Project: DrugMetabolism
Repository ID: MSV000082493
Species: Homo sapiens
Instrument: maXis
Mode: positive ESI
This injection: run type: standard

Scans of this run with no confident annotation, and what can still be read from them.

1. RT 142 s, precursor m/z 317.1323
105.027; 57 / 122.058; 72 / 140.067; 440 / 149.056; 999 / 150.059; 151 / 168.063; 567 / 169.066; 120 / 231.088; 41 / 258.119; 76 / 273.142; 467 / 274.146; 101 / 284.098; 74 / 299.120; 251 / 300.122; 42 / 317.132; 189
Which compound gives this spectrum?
Precursor loses H2O to 299.120, CO2 to 273.142. Formula: undetermined. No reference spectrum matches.

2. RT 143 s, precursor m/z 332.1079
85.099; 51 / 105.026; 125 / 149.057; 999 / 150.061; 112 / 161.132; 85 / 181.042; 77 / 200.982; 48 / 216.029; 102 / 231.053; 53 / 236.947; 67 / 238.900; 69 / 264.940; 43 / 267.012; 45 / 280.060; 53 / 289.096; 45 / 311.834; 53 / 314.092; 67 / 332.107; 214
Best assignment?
Ion C16H18N3O3S+, likely [M+H]+ of C16H17N3O3S; structure open. This scan alone may not settle the call.
Chance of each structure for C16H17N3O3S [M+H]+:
COc1c(C)cnc(CS(=O)c2nc3ccc(O)cc3[nH]2)c1C, p=0.40
COc1c(C)cnc(CS(=O)c2nc3c([nH]2)C=CCC3=O)c1C, p=0.12
other, p=0.48
Peaks:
181.042 C8H9N2OS+
289.096 C15H17N2O2S+ loss of HNCO
314.092 C16H16N3O2S+ loss of H2O
332.107 C16H18N3O3S+ (precursor)

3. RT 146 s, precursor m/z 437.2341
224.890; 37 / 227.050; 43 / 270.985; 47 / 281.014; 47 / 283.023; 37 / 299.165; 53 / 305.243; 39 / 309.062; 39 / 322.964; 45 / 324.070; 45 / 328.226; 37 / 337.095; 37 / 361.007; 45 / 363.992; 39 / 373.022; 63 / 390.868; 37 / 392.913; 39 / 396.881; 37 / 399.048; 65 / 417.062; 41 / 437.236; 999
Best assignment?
The ion is C18H38NaO10+. Another ion of the same compound would help confirm this.

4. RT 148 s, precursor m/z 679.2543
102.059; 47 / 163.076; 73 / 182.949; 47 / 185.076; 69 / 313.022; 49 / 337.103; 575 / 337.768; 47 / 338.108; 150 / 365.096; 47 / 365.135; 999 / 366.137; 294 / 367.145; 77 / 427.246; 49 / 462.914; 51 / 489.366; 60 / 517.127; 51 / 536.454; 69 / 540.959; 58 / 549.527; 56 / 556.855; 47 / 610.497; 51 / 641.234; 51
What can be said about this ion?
Candidate ion formulas, none certain: C31H44NaO15+ (68% of fragment height). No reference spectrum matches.

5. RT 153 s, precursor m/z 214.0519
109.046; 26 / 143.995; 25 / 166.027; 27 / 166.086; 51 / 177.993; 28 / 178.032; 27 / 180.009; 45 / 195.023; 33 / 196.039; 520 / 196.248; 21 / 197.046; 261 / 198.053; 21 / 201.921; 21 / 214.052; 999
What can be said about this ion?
Best ion formula, uncertain: C9H12NO3S+. This scan alone may not settle the call.

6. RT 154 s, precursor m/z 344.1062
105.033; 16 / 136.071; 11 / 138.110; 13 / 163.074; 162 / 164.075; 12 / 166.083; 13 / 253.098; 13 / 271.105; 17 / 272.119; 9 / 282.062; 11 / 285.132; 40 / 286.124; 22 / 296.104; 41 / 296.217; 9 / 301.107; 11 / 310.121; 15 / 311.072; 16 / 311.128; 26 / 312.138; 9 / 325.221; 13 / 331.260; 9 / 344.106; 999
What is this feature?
Tentatively 5-hydroxyomeprazole, COc1ccc2nc([S+]([O-])Cc3ncc(CO)c(OC)c3C)[nH]c2c1 (C17H19N3O4S, [M+H-H2O]+). This scan alone may not settle the call.
Chance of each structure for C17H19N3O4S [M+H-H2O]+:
5-hydroxyomeprazole, COc1ccc2nc([S+]([O-])Cc3ncc(CO)c(OC)c3C)[nH]c2c1, p=0.54
COc1ccc2nc([S+]([O-])Cc3c(C)c(OC)c(C)c[n+]3[O-])[nH]c2c1, p=0.03
other, p=0.43
Peaks:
105.033 C7H5O+
136.071 C3H10N3O3+
163.074 C10H11O2+
271.105 C15H15N2O3+ loss of C2H3NS
272.119 C15H18N3S+ loss of C2O3
344.106 C17H18N3O3S+ (precursor)

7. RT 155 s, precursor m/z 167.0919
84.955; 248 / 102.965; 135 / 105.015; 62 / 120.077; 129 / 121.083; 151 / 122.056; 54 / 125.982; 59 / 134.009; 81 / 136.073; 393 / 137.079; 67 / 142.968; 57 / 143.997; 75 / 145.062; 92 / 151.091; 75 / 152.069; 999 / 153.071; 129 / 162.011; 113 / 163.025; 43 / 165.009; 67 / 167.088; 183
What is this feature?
Candidate ion formulas, none certain: C6H15O5+ (37% of fragment height). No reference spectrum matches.

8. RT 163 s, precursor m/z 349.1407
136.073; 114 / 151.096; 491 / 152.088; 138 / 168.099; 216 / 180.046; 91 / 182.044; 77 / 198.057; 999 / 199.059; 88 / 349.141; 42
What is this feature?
Best ion formula, uncertain: C20H22NaO4+. Another ion of the same compound would help confirm this. Much of the strong signal is not assigned to this ion.

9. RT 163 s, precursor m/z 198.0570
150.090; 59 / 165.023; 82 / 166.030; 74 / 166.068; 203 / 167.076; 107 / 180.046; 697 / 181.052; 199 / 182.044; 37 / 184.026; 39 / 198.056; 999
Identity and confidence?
Best ion formula, uncertain: C9H12NO2S+.
Peaks:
150.090 C9H12NO+ loss of OS
166.030 C8H8NOS+ loss of CH4O
180.046 C9H10NOS+ loss of H2O
198.056 C9H12NO2S+ (precursor)

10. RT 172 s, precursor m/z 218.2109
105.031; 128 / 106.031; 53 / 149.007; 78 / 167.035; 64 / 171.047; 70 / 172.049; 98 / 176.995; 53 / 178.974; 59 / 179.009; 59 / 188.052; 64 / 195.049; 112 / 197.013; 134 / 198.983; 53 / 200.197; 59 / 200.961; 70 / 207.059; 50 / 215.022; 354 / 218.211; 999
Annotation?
Best ion formula, uncertain: C12H28NO2+. This scan alone may not settle the call.

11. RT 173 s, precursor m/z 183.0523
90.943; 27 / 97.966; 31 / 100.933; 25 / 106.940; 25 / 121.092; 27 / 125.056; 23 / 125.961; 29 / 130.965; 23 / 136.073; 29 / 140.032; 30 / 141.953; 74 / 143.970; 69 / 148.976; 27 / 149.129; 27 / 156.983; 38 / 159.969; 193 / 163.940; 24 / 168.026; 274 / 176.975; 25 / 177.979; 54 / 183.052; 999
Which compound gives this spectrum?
Likely inorganic or metal-containing ion. This scan alone may not settle the call.

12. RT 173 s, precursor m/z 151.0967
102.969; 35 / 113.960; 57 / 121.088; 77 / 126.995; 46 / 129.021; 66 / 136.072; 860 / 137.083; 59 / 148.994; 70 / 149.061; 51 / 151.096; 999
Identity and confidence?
Best ion formula, uncertain: C6H15O4+. This scan alone may not settle the call.
Chance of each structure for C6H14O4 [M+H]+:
Triethylene glycol, OCCOCCOCCO, p=0.09
4-(hydroxymethyl)pentane-1,2,5-triol, OCC(O)CC(CO)CO, p=0.03
other, p=0.88

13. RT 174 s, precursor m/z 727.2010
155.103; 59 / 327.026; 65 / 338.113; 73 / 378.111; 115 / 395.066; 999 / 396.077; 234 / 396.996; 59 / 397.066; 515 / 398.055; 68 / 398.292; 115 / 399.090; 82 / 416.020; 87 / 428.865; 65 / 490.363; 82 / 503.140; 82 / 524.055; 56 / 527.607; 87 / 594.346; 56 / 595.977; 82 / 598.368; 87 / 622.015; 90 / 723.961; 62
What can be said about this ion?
Candidate ion formulas, none certain: C32H39O19+ (68% of fragment height). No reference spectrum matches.

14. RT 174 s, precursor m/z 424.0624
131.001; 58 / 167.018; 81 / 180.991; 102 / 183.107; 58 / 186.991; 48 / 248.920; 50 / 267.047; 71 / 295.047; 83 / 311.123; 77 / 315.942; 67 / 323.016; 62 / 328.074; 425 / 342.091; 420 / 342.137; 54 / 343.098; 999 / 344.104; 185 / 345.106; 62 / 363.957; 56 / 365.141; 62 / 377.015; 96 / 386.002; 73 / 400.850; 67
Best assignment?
Candidate ion formulas, none certain: C17H18N3O6S2+ (75% of fragment height). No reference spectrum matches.

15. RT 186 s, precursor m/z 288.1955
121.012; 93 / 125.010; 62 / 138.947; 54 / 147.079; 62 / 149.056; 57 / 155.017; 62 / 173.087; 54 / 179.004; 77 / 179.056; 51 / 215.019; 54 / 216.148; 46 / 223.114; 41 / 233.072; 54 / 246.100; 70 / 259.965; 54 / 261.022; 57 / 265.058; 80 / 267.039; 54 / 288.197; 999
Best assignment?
Best ion formula, uncertain: C18H26NO2+. This scan alone may not settle the call.

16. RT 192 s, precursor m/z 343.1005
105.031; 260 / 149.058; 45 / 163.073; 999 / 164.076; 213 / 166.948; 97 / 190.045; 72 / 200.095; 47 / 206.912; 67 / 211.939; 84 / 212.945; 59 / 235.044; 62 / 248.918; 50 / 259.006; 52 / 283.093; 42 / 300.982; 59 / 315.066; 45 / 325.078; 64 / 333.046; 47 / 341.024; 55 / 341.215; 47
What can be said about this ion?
Best ion formula, uncertain: C15H19O9+. This spectrum alone may not be enough to confirm it.
Chance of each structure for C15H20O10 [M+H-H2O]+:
COc1cc(C(=O)OCC2OC(O)C(O)C(O)C2O)cc(OC)c1O, p=0.21
other, p=0.79
Peaks:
149.058 C9H9O2+
163.073 C10H11O2+
235.044 C8H11O8+
259.006 C9H7O9+ loss of C6H12

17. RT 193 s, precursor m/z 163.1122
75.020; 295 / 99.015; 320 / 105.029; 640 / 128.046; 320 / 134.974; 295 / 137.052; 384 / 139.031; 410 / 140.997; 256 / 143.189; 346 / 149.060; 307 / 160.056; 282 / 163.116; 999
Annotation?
Best ion formula, uncertain: C11H15O+. This scan alone may not settle the call.

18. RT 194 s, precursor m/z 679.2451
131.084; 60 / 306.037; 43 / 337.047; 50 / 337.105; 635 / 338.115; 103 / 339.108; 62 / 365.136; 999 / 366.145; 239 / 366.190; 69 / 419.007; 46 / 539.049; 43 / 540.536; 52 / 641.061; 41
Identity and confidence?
Best ion formula, uncertain: C35H35N8O5S+.
Chance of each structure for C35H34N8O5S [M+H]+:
[C-]#[N+]C(=Cc1cc2c(s1)-c1ccc(N(C)CCOC(=O)NCc3ccc(COc4nc(N)nc5nc[nH]c45)cc3)cc1C2(C)C)C(=O)OC, p=0.32
COC(=O)C(C#N)=Cc1cc2c(s1)-c1ccc(N(C)CCOC(=O)NCc3ccc(COc4nc(N)nc5nc[nH]c45)cc3)cc1C2(C)C, p=0.07
other, p=0.61
Peaks:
131.084 C10H11+

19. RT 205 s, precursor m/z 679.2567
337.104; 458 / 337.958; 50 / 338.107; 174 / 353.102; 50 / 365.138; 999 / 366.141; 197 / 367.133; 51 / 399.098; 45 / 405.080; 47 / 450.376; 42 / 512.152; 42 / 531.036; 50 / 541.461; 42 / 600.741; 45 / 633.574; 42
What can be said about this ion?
Candidate ion formulas, none certain: C26H48O18P+ (69% of fragment height). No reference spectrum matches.

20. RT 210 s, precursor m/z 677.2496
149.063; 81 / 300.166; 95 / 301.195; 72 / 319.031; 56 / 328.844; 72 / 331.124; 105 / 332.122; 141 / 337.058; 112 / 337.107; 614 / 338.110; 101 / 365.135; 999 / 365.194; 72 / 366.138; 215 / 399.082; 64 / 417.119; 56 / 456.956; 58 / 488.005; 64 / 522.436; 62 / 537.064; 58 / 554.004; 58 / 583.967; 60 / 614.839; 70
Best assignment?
Candidate ion formulas, none certain: C30H47O13P2+ (71% of fragment height). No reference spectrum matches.

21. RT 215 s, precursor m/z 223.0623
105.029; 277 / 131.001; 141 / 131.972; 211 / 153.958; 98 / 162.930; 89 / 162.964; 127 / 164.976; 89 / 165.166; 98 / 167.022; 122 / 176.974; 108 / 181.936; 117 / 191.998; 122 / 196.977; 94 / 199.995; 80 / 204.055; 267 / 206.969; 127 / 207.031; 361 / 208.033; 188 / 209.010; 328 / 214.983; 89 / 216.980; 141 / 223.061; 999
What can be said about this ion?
Likely siloxane background ion. This scan alone may not settle the call.

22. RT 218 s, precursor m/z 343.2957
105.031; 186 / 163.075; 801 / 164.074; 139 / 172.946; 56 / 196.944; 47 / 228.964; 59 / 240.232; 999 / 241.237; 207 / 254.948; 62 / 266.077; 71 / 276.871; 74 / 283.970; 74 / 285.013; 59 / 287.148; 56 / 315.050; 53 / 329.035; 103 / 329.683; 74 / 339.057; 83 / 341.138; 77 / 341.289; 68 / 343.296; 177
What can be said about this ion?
The ion is C19H39N2O3+. This scan alone may not settle the call.
Peaks:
105.031 C7H5O+
163.075 C10H11O2+
240.232 C15H30NO+
